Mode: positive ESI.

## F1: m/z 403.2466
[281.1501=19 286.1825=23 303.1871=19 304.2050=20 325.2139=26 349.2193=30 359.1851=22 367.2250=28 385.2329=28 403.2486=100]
Best ion formula, uncertain: C24H35O5+. Some main peaks are unassigned, so the spectrum may be mixed. RT = 267 s

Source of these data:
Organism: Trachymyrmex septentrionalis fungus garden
MS platform: maXis
Study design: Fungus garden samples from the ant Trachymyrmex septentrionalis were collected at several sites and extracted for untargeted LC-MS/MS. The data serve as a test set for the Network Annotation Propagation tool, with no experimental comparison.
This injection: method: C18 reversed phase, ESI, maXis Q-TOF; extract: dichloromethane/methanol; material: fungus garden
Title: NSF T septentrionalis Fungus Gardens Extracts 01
